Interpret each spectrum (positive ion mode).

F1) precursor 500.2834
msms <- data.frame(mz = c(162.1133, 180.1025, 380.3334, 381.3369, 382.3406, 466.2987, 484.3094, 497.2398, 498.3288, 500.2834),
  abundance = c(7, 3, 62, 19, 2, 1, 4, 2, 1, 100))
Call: Best ion formula, uncertain: C27H43NNaO4S+. Retention 4.4 min.

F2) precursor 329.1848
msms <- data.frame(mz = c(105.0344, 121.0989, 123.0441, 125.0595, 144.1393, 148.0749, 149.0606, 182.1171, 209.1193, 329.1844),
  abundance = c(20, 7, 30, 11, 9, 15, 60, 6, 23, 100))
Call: Tentative formulas, best first: C19H25N2O3+ 0.18. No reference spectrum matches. Retention 4.3 min.

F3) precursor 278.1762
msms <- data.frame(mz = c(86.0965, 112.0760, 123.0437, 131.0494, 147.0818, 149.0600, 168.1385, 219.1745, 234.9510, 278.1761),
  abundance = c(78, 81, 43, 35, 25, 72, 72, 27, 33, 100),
  label = c("C5H12N+ (piece *N1CCCCC1)", "C6H10NO+ (piece *C(=O)N1CCCCC1)", "C7H7O2+ (piece *Cc1ccc(O)c(O)c1)", "C9H7O+", "C10H11O+", "C9H9O2+", "C10H18NO+ (piece *CCCCC(=O)N1CCCCC1)", "C15H23O+", NA, "C16H24NO3+ precursor"))
Call: Likely O=C(CCCCc1ccc(O)c(O)c1)N1CCCCC1 (C16H23NO3, [M+H]+). Confidence 0.72. Retention 4.3 min.
Possible structures for C16H23NO3 [M+H]+ (probability): O=C(CCCCc1ccc(O)c(O)c1)N1CCCCC1: 72%; none of these: 28%

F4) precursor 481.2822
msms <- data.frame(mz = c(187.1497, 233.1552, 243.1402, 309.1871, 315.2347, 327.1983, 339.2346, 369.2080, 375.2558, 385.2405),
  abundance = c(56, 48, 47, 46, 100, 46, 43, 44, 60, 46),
  label = c("C14H19+", "C15H21O2+", "C16H19O2+", "C14H29O7+", "C21H31O2+", "C14H31O8+", NA, "C23H29O4+", "C23H35O4+", "C24H33O4+"))
Call: Best ion formula, uncertain: C26H41O8+. This scan alone may not settle the call. Confidence 0.75. Retention 4.1 min.

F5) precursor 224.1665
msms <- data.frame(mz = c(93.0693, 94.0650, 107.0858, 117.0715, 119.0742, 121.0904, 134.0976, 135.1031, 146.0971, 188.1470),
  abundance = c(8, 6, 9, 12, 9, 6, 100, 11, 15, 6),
  label = c("C7H9+", "C6H8N+", "C8H11+", "C9H9+", NA, NA, "C9H12N+", NA, "C10H12N+", NA))
Call: Best ion formula, uncertain: C13H22NO2+. This scan alone may not settle the call. Confidence 0.76. Retention 4.5 min.

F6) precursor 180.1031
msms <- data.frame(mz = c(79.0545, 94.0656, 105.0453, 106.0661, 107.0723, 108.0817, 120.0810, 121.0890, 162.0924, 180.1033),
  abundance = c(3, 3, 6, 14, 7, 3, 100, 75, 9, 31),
  label = c(NA, NA, NA, "C7H8N+", NA, NA, "C8H10N+", NA, "C10H12NO+", "C10H14NO2+ precursor"))
Call: Composition C10H14NO2+; not identified further. This scan alone may not settle the call. Confidence 0.96. Retention 4.2 min.

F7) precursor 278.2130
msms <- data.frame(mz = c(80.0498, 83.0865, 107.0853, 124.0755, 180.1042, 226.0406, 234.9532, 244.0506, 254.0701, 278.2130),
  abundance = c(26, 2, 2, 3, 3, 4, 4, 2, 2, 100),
  label = c("C5H6N+", "C6H11+", "C8H11+", "C7H10NO+", NA, NA, NA, NA, NA, "C17H28NO2+ precursor"))
Call: C17H28NO2+; most likely C17H27NO2 as [M+H]+. No structure assigned. Confidence 0.70. Retention 4.0 min.

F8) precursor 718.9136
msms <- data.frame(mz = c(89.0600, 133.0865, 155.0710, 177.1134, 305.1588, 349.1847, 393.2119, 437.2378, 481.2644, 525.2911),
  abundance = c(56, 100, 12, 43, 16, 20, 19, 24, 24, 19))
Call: Small ions: 89.0600 C4H9O2+. No confident formula. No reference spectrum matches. Retention 3.9 min.

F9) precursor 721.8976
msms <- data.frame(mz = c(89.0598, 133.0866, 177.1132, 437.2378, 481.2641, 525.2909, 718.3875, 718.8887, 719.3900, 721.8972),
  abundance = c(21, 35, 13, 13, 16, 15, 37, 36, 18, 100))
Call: Small ions: 89.0598 C4H9O2+. No confident formula. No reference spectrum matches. Retention 4.0 min.

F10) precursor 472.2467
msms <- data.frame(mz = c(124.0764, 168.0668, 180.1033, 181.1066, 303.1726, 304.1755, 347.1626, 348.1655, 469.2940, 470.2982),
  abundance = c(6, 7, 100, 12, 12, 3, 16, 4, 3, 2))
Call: Tentative formulas, best first: C23H39NO7P+ 0.17. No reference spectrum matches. Retention 4.1 min.

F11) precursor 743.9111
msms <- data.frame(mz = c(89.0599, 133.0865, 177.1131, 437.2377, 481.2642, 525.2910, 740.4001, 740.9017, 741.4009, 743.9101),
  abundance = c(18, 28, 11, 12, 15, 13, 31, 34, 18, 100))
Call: Small ions: 89.0599 C4H9O2+. No confident formula. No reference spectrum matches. Retention 4.0 min.

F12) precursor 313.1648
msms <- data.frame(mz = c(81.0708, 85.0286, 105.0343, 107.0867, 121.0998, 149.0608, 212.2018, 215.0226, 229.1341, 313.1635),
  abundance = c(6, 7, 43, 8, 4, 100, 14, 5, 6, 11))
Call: Small ions: 107.0867 C8H11+, 81.0708 C6H9+. No confident formula. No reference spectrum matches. Retention 4.5 min.

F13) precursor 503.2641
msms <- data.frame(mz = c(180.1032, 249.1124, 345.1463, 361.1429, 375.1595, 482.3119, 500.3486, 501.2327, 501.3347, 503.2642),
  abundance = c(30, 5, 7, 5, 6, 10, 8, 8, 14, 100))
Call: Best ion formula, uncertain: C26H40NaO8+. Another ion of the same compound would help confirm this. Retention 4.1 min.

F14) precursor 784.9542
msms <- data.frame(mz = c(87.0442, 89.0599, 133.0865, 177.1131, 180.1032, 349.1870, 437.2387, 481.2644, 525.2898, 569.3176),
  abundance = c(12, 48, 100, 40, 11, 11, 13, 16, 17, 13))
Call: Small ions: 89.0599 C4H9O2+, 87.0442 C4H7O2+. No confident formula. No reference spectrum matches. Retention 4.1 min.

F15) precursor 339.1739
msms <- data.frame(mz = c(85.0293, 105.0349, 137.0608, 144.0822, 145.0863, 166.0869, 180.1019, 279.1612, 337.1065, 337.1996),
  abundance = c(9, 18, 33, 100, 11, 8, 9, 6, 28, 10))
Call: Small ions: 85.0293 C4H5O2+. Tentative formulas, best first: C17H27N2O3S+ 0.09. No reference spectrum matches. Retention 4.5 min.

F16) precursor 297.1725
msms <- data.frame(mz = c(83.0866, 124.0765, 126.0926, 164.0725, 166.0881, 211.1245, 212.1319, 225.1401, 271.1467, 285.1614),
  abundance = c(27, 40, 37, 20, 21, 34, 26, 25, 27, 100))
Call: Small ions: 83.0866 C6H11+. No confident formula. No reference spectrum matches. Retention 4.1 min.

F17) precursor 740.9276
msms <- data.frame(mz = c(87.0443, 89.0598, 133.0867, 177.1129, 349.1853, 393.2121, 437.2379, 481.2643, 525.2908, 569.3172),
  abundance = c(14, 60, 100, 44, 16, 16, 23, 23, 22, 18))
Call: Small ions: 89.0598 C4H9O2+, 87.0443 C4H7O2+. No confident formula. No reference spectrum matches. Retention 4.0 min.

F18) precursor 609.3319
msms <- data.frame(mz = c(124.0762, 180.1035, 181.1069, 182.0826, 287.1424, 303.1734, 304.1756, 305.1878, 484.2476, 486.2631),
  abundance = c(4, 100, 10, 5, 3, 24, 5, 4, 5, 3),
  label = c(NA, "C10H14NO2+", NA, "C9H12NO3+", NA, NA, NA, NA, NA, NA))
Call: C33H45N4O7+; most likely C33H44N4O7 as [M+H]+. No structure assigned. This scan alone may not settle the call. Confidence 0.81. Retention 4.5 min.
Possible structures for C33H44N4O7 [M+H]+ (probability): CCC1=C(C)C(Cc2[nH]c(Cc3[nH]c(CC4NC(=O)C(C)=C4CCO)c(C)c3CCC(=O)O)c(CCC(=O)O)c2C)NC1=O: 25%; CC=C1C(=O)NC(Cc2[nH]c(Cc3[nH]c(=CC4NC(=O)C(C)C4CC)c(=CO)c3CCC(=O)O)c(CCC(=O)O)c2C)C1C: 3%; CCC1C(=O)NC(Cc2[nH]c(Cc3[nH]c(C=C4NC(=O)C(C)C4CC)c(C)c3CCC(=O)O)c(CCC(=O)O)c2C)C1=CO: 3%; none of these: 69%

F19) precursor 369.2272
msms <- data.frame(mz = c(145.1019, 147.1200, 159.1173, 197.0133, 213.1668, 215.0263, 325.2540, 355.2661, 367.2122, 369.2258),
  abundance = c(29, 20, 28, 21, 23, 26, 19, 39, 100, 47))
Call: Best ion formula, uncertain: C18H34NaO6+. Another ion of the same compound would help confirm this. Retention 4.5 min.

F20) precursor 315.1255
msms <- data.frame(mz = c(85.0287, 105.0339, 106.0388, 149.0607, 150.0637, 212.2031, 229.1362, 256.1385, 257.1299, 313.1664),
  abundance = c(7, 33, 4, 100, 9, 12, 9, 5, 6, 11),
  label = c("C4H5O2+", "C7H5O+ benzoyl", NA, "C9H9O2+ (piece *CCOC(=O)c1ccccc1)", NA, NA, NA, NA, NA, NA))
Call: Likely Diethylene glycol dibenzoate, O=C(OCCOCCOC(=O)c1ccccc1)c1ccccc1 (C18H18O5, [M+H]+). Confidence 0.84. Retention 4.5 min.
Possible structures for C18H18O5 [M+H]+ (probability): Diethylene glycol dibenzoate, O=C(OCCOCCOC(=O)c1ccccc1)c1ccccc1: 84%; none of these: 16%

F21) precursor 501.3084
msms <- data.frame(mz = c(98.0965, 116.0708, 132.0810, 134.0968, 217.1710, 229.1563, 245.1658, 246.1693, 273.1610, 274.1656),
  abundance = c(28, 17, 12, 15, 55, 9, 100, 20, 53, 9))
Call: Small ions: 132.0810 C9H10N+, 116.0708 C5H10NO2+, 98.0965 C6H12N+. No confident formula. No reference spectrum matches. Retention 4.3 min.

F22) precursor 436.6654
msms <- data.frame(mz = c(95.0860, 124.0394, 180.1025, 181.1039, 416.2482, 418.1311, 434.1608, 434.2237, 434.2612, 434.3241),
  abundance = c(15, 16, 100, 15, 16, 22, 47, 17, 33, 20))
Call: Small ions: 95.0860 C7H11+. No confident formula. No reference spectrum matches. Retention 4.2 min.

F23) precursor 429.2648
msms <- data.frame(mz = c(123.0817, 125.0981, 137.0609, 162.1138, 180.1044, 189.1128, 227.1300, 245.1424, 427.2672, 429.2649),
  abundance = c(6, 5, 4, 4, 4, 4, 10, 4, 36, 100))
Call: Best ion formula, uncertain: C24H38NaO5+. Another ion of the same compound would help confirm this. Retention 4.6 min.

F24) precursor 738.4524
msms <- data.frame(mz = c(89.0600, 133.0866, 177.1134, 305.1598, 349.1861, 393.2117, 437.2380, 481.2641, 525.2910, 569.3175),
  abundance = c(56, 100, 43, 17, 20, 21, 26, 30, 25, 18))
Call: Small ions: 89.0600 C4H9O2+. No confident formula. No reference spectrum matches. Retention 4.0 min.

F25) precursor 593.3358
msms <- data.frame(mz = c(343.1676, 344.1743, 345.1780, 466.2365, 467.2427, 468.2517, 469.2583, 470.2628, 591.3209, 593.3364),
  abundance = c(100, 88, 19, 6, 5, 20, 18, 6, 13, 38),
  label = c(NA, "C22H22N3O+", NA, NA, "C28H35O6+", NA, "C28H37O6+", NA, NA, "C33H45N4O6+ precursor"))
Call: C33H45N4O6+; most likely C33H44N4O6 as [M+H]+. No structure assigned. Confidence 0.88. Retention 4.0 min.
Possible structures for C33H44N4O6 [M+H]+ (probability): CCC1=C(C)C(=O)NC1CC1=NC(=Cc2[nH]c(CC3NC(=O)C(CC)C3C)c(C)c2CCC(=O)O)C(CCC(=O)O)=C1C (in silico): 12%; CCC=C(C)C(Cc1[nH]c(C=C2N=C(CC3NC(=O)C(C)=C3CC)C(C)=C2CCC(=O)O)c(CCC(=O)O)c1C)NC=O: 4%; none of these: 84%

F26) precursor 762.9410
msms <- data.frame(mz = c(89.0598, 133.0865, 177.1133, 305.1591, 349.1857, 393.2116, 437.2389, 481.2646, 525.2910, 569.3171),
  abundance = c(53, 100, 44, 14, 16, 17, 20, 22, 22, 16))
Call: Small ions: 89.0598 C4H9O2+. No confident formula. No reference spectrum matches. Retention 4.0 min.

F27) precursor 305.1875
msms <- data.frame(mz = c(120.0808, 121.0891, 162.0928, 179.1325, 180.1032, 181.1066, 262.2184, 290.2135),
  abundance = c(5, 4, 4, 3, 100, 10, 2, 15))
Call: Tentative formulas, best first: C17H25N2O3+ 0.32. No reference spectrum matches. Retention 4.2 min.

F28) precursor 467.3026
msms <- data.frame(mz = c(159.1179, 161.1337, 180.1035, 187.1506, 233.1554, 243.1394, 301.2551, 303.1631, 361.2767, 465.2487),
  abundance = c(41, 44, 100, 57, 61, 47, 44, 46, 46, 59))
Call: No confident formula. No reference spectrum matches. Retention 4.2 min.

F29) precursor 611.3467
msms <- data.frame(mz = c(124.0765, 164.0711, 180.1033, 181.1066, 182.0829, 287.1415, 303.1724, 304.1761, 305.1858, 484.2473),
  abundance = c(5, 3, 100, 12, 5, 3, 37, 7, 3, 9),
  label = c("C7H10NO+", NA, "C10H14NO2+", NA, NA, NA, NA, NA, NA, NA))
Call: C33H47N4O7+; most likely C33H46N4O7 as [M+H]+. No structure assigned. Confidence 0.85. Retention 4.5 min.

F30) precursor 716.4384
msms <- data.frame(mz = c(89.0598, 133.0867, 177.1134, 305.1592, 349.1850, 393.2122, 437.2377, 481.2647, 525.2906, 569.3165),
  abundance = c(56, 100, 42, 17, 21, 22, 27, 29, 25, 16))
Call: Small ions: 89.0598 C4H9O2+. Tentative formulas, best first: C40H62NO10+ 0.11. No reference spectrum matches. Retention 3.9 min.

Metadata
Sample origin: Homo sapiens
Instrument: impact
Extract: methanol-water (1:1)
Clinical group: type 1 diabetes
Method: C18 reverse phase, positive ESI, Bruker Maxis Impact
Material: feces
Project: SEED Grants - - Fecal
Keywords: GNPS, SEED Grants, Metabolomics, Fecal
MassIVE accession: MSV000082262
